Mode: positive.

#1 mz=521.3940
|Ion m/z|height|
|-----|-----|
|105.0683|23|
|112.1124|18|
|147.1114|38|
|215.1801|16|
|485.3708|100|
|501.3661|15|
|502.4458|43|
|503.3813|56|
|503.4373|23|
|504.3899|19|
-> C30H53N2O5+; most likely C30H52N2O5 as [M+H]+. No structure assigned. Eluted at 4.5 min.

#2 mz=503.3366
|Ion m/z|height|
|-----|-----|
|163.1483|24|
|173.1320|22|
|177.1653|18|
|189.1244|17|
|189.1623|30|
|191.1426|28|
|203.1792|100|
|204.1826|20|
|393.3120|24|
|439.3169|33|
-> Composition C30H47O6+; not identified further. This scan alone may not settle the call. Eluted at 5.8 min.
Candidates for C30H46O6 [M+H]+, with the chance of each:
Medicagenic acid, CC1(C)CCC2(C(=O)O)CCC3(C)C(=CCC4C5(C)CC(O)C(O)C(C)(C(=O)O)C5CCC43C)C2C1, p=0.25
C=C(CO)C1CCC2(C(=O)O)CCC3(C)C(CCC4C5(C)CCC(O)C(C)(C(=O)O)C5CCC43C)C12, p=0.04
not listed, p=0.71
Assigned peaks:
203.1792 = C15H23+
191.1426 = C13H19O+
173.1320 = C13H17+
163.1483 = C12H19+

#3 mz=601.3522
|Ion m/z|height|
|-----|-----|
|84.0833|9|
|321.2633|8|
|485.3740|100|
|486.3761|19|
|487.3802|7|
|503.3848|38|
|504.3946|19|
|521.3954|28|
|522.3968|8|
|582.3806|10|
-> C30H53N2O8S+; most likely C30H52N2O8S as [M+H]+. No structure assigned. Eluted at 4.5 min.

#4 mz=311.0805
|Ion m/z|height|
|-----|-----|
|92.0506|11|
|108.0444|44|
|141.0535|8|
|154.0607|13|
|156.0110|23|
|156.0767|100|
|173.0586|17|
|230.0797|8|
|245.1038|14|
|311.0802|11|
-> [M+H]+ of C12H14N4O4S, probably Sulfadimethoxine, COc1cc(NS(=O)(=O)c2ccc(N)cc2)nc(OC)n1. Class: Benzene and substituted derivatives. Eluted at 3.8 min.
Candidates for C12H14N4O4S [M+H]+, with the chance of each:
Sulfadimethoxine, COc1cc(NS(=O)(=O)c2ccc(N)cc2)nc(OC)n1, p=0.77
sulphamoprine, COc1cc(OC)nc(NS(=O)(=O)c2ccc(N)cc2)n1, p=0.09
Sulfadoxine, COc1ncnc(NS(=O)(=O)c2ccc(N)cc2)c1OC, p=0.05
not listed, p=0.09
Assigned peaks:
311.0802 = C12H15N4O4S+ precursor
245.1038 = C12H13N4O2+ loss of H2O2S
156.0767 = C6H10N3O2+ from *Nc1cc(OC)nc(OC)n1
156.0110 = C6H6NO2S+ from *S(=O)(=O)c1ccc(N)cc1
154.0607 = C6H8N3O2+ from *Nc1cc(OC)nc(OC)n1
108.0444 = C6H6NO+

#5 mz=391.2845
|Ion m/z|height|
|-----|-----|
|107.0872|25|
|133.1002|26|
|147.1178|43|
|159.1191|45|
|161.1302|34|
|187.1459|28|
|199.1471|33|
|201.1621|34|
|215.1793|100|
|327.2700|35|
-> Composition C24H39O4+; not identified further. This scan alone may not settle the call. Eluted at 5.4 min.

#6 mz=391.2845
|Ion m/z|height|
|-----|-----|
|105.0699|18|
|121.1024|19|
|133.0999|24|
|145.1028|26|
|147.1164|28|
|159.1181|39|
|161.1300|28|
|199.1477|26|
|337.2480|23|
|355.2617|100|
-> Composition C24H39O4+; not identified further. Class: Steroids and steroid derivatives. This scan alone may not settle the call. Eluted at 4.8 min.
Candidates, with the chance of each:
7alpha-hydroxy-3-oxo-5beta-cholan-24-oate, CC(CCC(=O)O)C1CCC2C3C(O)CC4CC(=O)CCC4(C)C3CCC12C as [M+H]+, p=0.16
Apocholic acid, CC(CCC(=O)O)C1CCC2=C3CCC4CC(O)CCC4(C)C3CC(O)C21C as [M+H]+, p=0.10
Muricholic acid, CC(CCC(=O)O)C1CCC2C3C(O)C(O)C4CC(O)CCC4(C)C3CCC12C as [M+H-H2O]+, p=0.05
3beta,6beta-Dihydroxychol-4-en-24-oic Acid, CC(CCC(=O)O)C1CCC2C3CC(O)C4=CC(O)CCC4(C)C3CCC12C as [M+H]+, p=0.05
not listed, p=0.64
Assigned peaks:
355.2617 = C24H35O2+ loss of 2 H2O
199.1477 = C15H19+ loss of C9H20O4
147.1164 = C11H15+
105.0699 = C8H9+

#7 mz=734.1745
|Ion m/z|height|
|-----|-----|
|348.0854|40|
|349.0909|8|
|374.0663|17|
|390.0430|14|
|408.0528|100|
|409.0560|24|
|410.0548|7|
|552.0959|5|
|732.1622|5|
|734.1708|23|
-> No formula scored well. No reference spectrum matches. Eluted at 3.4 min.

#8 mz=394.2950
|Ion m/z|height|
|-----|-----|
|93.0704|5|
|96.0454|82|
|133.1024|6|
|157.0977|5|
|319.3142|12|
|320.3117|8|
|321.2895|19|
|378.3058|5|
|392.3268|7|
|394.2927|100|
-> Tentative composition C23H40NO4+. This scan alone may not settle the call. Eluted at 5.8 min.

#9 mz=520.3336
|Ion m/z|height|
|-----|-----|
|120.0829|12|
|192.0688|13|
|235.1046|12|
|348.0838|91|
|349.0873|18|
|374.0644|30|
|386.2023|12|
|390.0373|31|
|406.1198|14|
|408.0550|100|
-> Tentative composition C22H50NO12+. This scan alone may not settle the call. Some main peaks are unassigned, so the spectrum may be mixed. Eluted at 3.2 min.

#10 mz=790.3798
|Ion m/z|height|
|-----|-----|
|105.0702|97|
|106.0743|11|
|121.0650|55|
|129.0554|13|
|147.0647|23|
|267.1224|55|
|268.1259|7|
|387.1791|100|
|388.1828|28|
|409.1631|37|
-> Tentative composition C44H56NO12+. Another ion of the same compound would help confirm this. Eluted at 5.3 min.
Assigned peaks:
409.1631 = C24H25O6+
387.1791 = C22H27O6+
267.1224 = C14H19O5+
147.0647 = C6H11O4+
129.0554 = C6H9O3+
121.0650 = C8H9O+
105.0702 = C8H9+

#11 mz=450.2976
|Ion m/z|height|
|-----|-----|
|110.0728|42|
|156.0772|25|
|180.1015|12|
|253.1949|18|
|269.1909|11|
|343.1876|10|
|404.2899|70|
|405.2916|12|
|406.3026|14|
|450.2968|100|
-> Composition C24H40N3O5+; not identified further. This scan alone may not settle the call. Eluted at 4.2 min.
Assigned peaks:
450.2968 = C24H40N3O5+ precursor
404.2899 = C23H38N3O3+ loss of CH2O2
269.1909 = C19H25O+ loss of C5H15N3O4
253.1949 = C19H25+ loss of C5H15N3O5
180.1015 = C10H14NO2+
156.0772 = C6H10N3O2+

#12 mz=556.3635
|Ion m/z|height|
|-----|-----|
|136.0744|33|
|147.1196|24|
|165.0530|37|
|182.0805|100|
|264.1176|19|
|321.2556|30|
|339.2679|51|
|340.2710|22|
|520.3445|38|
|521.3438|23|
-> Composition C33H50NO6+; not identified further. This scan alone may not settle the call. Eluted at 5.7 min.

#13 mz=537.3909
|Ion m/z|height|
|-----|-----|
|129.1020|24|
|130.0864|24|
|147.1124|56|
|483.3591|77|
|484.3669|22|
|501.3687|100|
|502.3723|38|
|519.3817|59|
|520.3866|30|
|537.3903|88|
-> Tentatively Lys-CA, CC(CCC(=O)NC(CCCCN)C(=O)O)C1CCC2C3C(O)CC4CC(O)CCC4(C)C3CC(O)C12C (C30H52N2O6, [M+H]+). Class: Steroids and steroid derivatives. Eluted at 4.0 min.
Candidates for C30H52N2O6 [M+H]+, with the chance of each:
Lys-CA, CC(CCC(=O)NC(CCCCN)C(=O)O)C1CCC2C3C(O)CC4CC(O)CCC4(C)C3CC(O)C12C, p=0.51
not listed, p=0.49
Assigned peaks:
537.3903 = C30H53N2O6+ precursor
520.3866 = C30H52N2O5+•
501.3687 = C30H49N2O4+ loss of 2 H2O
484.3669 = C30H48N2O3+•
483.3591 = C30H47N2O3+ loss of 3 H2O
147.1124 = C6H15N2O2+
130.0864 = C6H12NO2+
129.1020 = C6H13N2O+

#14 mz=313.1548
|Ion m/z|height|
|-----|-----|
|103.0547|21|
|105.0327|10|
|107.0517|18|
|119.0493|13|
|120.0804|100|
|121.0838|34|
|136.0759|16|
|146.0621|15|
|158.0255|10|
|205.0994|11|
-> [M+H]+ of C18H20N2O3; a weak lead is Phe-Phe, NC(Cc1ccccc1)C(=O)NC(Cc1ccccc1)C(=O)O or something close to it. Class: Carboxylic acids and derivatives. Eluted at 3.1 min.
Candidates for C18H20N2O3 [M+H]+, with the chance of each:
Phe-Phe, NC(Cc1ccccc1)C(=O)NC(Cc1ccccc1)C(=O)O, p=0.58
Cc1ccc(NC(=O)NC(Cc2ccccc2)C(=O)O)cc1C, p=0.04
not listed, p=0.38
Assigned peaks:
136.0759 = C8H10NO+ loss of C10H11NO2
120.0804 = C8H10N+ loss of C10H11NO3
119.0493 = C8H7O+ loss of C10H14N2O2
105.0327 = C7H5O+
103.0547 = C8H7+

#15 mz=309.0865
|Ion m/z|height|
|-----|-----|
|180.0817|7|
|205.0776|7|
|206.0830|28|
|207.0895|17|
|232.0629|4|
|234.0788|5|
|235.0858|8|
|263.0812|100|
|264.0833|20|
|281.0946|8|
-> [M+H]+ of C17H12N2O4, probably Flazin, O=C(O)c1cc2c([nH]c3ccccc32)c(-c2ccc(CO)o2)n1. Class: Harmala alkaloids. Eluted at 4.1 min.
Candidates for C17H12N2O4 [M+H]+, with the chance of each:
Flazin, O=C(O)c1cc2c([nH]c3ccccc32)c(-c2ccc(CO)o2)n1, p=0.81
not listed, p=0.19
Assigned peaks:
263.0812 = C16H11N2O2+ loss of CH2O2
235.0858 = C15H11N2O+ loss of C2H2O3
206.0830 = C14H10N2+•

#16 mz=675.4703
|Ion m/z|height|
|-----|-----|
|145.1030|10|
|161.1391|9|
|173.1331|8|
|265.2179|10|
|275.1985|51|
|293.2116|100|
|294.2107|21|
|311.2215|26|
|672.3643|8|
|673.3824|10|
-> By mass alone: 173.1331 C13H17+, 161.1391 C6H17N4O+. No formula scored well. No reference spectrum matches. Eluted at 5.8 min.

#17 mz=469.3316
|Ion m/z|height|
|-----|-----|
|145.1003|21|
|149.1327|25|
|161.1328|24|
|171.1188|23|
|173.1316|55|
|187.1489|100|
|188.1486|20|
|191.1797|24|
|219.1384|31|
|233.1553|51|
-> C30H45O4+; most likely C30H44O4 as [M+H]+. No structure assigned. This scan alone may not settle the call. Eluted at 4.9 min.
Assigned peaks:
219.1384 = C14H19O2+
191.1797 = C14H23+
187.1489 = C14H19+
173.1316 = C13H17+
161.1328 = C12H17+
149.1327 = C11H17+
145.1003 = C11H13+

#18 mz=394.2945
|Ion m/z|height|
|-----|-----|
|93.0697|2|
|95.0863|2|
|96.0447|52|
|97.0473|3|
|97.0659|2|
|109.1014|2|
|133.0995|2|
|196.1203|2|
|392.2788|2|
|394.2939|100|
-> Tentative composition C23H40NO4+. This scan alone may not settle the call. Eluted at 5.9 min.
Assigned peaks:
394.2939 = C23H40NO4+ precursor
96.0447 = C5H6NO+
95.0863 = C7H11+

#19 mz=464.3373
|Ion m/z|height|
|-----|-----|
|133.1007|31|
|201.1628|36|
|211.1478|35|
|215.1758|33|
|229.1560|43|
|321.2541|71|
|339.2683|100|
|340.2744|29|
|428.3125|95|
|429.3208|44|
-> Composition C27H46NO5+; not identified further. This scan alone may not settle the call. Eluted at 5.5 min.

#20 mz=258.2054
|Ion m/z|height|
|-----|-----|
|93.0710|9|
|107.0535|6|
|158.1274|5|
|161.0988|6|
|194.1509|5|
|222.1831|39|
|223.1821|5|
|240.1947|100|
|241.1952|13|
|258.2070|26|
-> C14H28NO3+; most likely C14H27NO3 as [M+H]+. No structure assigned. Eluted at 3.0 min.
Assigned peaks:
258.2070 = C14H28NO3+ precursor
240.1947 = C14H26NO2+ loss of H2O

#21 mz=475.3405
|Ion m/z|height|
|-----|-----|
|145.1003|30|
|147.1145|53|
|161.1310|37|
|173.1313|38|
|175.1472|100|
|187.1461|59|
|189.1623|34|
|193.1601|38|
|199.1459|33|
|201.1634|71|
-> By mass alone: 145.1003 C11H13+. No formula scored well. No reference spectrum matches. Eluted at 5.7 min.

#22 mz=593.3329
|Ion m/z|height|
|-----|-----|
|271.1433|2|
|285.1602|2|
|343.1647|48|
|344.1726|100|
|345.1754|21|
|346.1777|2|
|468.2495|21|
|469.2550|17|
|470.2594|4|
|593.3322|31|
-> C33H45N4O6+; most likely C33H44N4O6 as [M+H]+. No structure assigned. Class: Tetrapyrroles and derivatives. Eluted at 4.1 min.
Candidates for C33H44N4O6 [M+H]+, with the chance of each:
CCC1=C(C)C(Cc2[nH]c(C=C3N=C(CC4NC(=O)C(C)C4CC)C(C)=C3CCC(=O)O)c(CCC(=O)O)c2C)NC1=O (in silico), p=0.16
not listed, p=0.84
Assigned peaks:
593.3322 = C33H45N4O6+ precursor
469.2550 = C26H35N3O5+•
468.2495 = C26H34N3O5+ loss of C7H11NO
344.1726 = C19H24N2O4+•
343.1647 = C19H23N2O4+

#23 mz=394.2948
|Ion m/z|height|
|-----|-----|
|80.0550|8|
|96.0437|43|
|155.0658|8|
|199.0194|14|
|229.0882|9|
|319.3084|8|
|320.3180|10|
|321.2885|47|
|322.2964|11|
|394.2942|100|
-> Tentative composition C23H40NO4+. This scan alone may not settle the call. Eluted at 5.8 min.

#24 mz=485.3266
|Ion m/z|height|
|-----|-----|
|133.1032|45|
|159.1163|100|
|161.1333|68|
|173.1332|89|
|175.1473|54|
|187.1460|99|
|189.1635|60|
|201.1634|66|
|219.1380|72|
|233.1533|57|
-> C30H45O5+; most likely C30H44O5 as [M+H]+. No structure assigned. Eluted at 4.9 min.
Assigned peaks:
233.1533 = C15H21O2+
219.1380 = C14H19O2+
201.1634 = C15H21+
189.1635 = C14H21+
175.1473 = C13H19+
173.1332 = C13H17+
159.1163 = C12H15+

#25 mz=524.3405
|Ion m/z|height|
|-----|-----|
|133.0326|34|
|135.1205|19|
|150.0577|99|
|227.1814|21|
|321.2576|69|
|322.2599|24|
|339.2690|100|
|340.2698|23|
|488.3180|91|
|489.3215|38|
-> Composition C29H50NO5S+; not identified further. This scan alone may not settle the call. Eluted at 5.9 min.
Candidates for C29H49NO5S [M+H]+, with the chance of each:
Met-DCA, CSCCC(NC(=O)CCC(C)C1CCC2C3CCC4CC(O)CCC4(C)C3CC(O)C12C)C(=O)O, p=0.17
Met-CDCA, CSCCC(NC(=O)CCC(C)C1CCC2C3C(O)CC4CC(O)CCC4(C)C3CCC12C)C(=O)O, p=0.13
not listed, p=0.70
Assigned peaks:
488.3180 = C29H46NO3S+ loss of 2 H2O
339.2690 = C24H35O+ loss of C5H15NO4S
150.0577 = C5H12NO2S+
133.0326 = C5H9O2S+

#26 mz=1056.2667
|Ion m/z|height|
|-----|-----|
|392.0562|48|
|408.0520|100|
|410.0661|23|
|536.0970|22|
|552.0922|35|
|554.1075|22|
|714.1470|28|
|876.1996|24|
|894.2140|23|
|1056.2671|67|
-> Neutral losses: C6H10O5 to 894.2140. No formula scored well. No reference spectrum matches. Eluted at 3.3 min.

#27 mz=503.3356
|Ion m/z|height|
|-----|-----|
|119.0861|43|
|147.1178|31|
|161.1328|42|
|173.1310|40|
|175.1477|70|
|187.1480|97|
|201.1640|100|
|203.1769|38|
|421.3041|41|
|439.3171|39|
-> [M+H]+ of C30H46O6; probably ilexgeninA, CC1CCC2(C(=O)O)CCC3(C)C(=CCC4C5(C)CCC(O)C(C)(C(=O)O)C5CCC43C)C2C1(C)O or a near isomer. Class: Prenol lipids. Eluted at 5.6 min.
Candidates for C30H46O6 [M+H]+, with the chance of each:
ilexgeninA, CC1CCC2(C(=O)O)CCC3(C)C(=CCC4C5(C)CCC(O)C(C)(C(=O)O)C5CCC43C)C2C1(C)O, p=0.13
1-Hydroxy-2-oxopomolic acid, CC1CCC2(C(=O)O)CCC3(C)C(=CCC4C5(C)C(O)C(=O)C(O)C(C)(C)C5CCC43C)C2C1(C)O, p=0.04
not listed, p=0.83
Assigned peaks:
201.1640 = C15H21+
187.1480 = C14H19+
175.1477 = C13H19+
161.1328 = C12H17+
119.0861 = C9H11+

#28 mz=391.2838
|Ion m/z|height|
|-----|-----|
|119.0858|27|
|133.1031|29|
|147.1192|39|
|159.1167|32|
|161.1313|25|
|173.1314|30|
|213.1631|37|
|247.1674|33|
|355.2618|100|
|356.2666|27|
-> Composition C24H39O4+; not identified further. This scan alone may not settle the call. Eluted at 4.7 min.

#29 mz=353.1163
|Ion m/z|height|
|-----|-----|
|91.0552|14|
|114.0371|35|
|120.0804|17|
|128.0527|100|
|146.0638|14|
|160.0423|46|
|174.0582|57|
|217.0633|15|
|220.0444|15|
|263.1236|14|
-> Tentatively Benzylpenicilloic acid, CC1(C)SC(C(NC(=O)Cc2ccccc2)C(=O)O)NC1C(=O)O (C16H20N2O5S, [M+H]+). Class: Carboxylic acids and derivatives. Eluted at 3.3 min.
Candidates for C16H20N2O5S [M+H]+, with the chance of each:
Benzylpenicilloic acid, CC1(C)SC(C(NC(=O)Cc2ccccc2)C(=O)O)NC1C(=O)O, p=0.67
CC1(C)C(C(=O)O)N2C(=O)C(NC(=O)Cc3ccccc3)C2[SH]1O, p=0.07
not listed, p=0.26
Assigned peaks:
217.0633 = C8H13N2O3S+ loss of C8H8O2
174.0582 = C7H12NO2S+ loss of C9H9NO3
160.0423 = C6H10NO2S+ loss of C10H11NO3
146.0638 = C6H12NOS+
128.0527 = C6H10NS+
120.0804 = C8H10N+
114.0371 = C5H8NS+

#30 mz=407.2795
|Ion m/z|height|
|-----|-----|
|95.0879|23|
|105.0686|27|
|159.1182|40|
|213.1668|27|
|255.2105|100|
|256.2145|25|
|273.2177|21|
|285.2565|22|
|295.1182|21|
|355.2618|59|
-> Tentative composition C24H39O5+. Eluted at 5.2 min.

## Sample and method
Species: Mus musculus
Instrument: impact
Study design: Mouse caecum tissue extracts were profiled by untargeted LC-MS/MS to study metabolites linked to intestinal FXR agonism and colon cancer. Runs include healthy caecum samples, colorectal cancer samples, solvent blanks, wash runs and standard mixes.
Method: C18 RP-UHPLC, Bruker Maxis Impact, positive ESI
Extract: methanol-water (1:1)
Health: healthy
Material: caecum tissue
Data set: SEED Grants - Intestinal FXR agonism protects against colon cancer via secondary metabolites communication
